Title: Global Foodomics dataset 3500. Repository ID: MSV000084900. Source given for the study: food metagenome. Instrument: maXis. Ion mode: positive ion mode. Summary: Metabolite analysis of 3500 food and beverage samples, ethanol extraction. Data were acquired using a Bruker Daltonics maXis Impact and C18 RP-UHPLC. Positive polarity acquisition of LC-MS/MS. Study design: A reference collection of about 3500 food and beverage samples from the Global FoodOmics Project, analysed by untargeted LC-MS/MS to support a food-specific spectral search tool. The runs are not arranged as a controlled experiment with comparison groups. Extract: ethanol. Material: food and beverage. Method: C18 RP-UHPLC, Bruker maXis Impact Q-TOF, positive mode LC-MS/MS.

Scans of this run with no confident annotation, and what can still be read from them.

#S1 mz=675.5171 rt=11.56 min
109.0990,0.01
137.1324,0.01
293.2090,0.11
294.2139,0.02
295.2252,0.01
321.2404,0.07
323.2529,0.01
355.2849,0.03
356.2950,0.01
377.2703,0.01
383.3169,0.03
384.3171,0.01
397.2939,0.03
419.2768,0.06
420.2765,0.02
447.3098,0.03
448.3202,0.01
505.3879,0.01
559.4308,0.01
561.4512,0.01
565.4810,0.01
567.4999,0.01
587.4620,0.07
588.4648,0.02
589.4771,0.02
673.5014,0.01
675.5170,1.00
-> Main product ions: 587.4620 C35H64NaO5+, 419.2768 C23H40NaO5+. Tentative composition C39H72NaO7+.

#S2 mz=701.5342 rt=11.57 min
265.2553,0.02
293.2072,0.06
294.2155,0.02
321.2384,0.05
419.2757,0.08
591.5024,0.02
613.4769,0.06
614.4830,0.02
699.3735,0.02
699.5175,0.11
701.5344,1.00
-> Peaks explained: 613.4769 C37H66NaO5+, 419.2757 C23H40NaO5+, 321.2384 C18H34NaO3+, 293.2072 C16H30NaO3+. Tentative composition C41H74NaO7+. Confidence 0.82.

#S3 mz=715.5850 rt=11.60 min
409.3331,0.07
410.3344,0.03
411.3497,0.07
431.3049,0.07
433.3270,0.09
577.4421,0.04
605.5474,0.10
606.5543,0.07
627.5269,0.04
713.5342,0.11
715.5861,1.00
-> Ion formula C43H80NaO6+; adduct and structure open. Likely class: Glycerolipids. A better scan would help confirm this. Confidence 0.97.

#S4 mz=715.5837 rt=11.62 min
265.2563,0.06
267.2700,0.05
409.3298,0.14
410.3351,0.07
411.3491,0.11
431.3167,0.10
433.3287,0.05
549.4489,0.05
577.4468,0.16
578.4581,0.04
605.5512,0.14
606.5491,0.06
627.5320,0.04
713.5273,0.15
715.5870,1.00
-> Ion formula C43H80NaO6+; adduct and structure open. A better scan would help confirm this.

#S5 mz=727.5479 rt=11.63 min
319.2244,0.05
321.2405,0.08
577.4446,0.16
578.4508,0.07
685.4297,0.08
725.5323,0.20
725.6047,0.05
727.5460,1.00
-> Candidate ion formulas, none certain: C38H80O10P+, score 0.18.

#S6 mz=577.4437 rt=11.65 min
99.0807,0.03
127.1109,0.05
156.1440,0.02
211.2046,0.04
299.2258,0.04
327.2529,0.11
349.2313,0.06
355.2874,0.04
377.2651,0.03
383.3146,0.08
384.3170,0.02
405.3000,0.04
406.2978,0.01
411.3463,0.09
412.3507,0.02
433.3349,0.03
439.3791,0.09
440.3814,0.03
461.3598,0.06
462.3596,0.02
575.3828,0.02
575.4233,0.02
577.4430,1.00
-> Assigned ions: 461.3598 C27H50NaO4+, 439.3791 C27H51O4+, 327.2529 C19H35O4+, 127.1109 C8H15O+. Tentative composition C33H62NaO6+.

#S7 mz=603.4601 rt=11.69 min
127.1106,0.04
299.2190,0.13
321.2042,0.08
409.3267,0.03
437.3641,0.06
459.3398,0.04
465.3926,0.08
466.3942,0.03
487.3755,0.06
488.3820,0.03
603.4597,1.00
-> Main product ions: 437.3641 C27H49O4+, 299.2190 C15H32NaO4+. Tentative composition C35H64NaO6+.

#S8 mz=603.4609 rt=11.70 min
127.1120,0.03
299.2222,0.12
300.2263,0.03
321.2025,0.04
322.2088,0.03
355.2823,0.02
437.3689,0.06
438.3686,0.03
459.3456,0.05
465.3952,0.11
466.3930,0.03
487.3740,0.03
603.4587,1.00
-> Fragment formulas: 465.3952 C29H53O4+, 459.3456 C27H48NaO4+, 299.2222 C17H31O4+. Tentative composition C35H64NaO6+.

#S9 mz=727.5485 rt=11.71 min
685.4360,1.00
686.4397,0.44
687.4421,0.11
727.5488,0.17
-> Tentative composition C43H76NaO7+. A better scan would help confirm this. Much of the strong signal is not assigned to this ion.

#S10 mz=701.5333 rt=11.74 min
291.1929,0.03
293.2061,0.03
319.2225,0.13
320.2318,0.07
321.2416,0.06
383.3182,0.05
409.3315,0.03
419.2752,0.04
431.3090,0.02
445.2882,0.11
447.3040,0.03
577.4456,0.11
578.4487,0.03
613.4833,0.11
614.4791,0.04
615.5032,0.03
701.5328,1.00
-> Tentative composition C41H74NaO7+.

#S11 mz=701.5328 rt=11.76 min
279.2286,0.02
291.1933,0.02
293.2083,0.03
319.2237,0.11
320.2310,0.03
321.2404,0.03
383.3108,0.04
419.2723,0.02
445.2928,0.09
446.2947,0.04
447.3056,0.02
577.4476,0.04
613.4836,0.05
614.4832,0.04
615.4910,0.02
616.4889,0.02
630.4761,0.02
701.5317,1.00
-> Fragments: 577.4476 C35H61O6+, 445.2928 C25H42NaO5+, 383.3108 C21H44NaO4+, 319.2237 C18H32NaO3+. Tentative composition C41H74NaO7+.

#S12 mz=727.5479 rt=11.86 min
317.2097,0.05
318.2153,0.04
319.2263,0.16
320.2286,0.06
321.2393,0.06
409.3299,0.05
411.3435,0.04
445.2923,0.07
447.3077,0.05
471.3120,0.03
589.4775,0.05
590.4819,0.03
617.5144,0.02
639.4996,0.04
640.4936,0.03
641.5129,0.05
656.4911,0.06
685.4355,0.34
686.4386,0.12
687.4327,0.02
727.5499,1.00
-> Main product ions: 321.2393 C18H34NaO3+, 319.2263 C20H31O3+. Tentative composition C43H76NaO7+. Confidence 0.54.

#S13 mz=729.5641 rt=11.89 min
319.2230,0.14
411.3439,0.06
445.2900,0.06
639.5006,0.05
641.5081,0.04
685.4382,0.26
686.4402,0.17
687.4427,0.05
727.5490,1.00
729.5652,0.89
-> Tentative composition C43H78NaO7+. A better scan would help confirm this.

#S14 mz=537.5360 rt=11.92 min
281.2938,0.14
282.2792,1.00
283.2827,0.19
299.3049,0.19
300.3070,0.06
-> Main product ions: 299.3049 C18H39N2O+, 282.2792 C18H36NO+, 281.2938 C18H37N2+. Tentatively N-[2-(hexadecanoylamino)ethyl]hexadecanamide, CCCCCCCCCCCCCCCC(=O)NCCNC(=O)CCCCCCCCCCCCCCC or a related isomer (C34H68N2O2, [M+H]+). Confidence 0.68.
Chance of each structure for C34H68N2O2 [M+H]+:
N-[2-(hexadecanoylamino)ethyl]hexadecanamide, CCCCCCCCCCCCCCCC(=O)NCCNC(=O)CCCCCCCCCCCCCCC 68%
other 32%

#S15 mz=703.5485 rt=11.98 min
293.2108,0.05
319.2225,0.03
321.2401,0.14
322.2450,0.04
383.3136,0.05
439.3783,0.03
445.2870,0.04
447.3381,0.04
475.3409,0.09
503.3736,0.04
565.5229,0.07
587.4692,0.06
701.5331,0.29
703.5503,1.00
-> Main product ions: 503.3736 C29H52NaO5+, 475.3409 C27H48NaO5+, 293.2108 C18H29O3+. Tentative composition C41H76NaO7+.

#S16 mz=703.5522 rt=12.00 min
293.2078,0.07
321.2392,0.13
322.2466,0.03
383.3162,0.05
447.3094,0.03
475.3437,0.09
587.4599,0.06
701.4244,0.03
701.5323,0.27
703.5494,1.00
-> Main product ions: 321.2392 C18H34NaO3+, 293.2078 C16H30NaO3+. Tentative composition C41H76NaO7+.
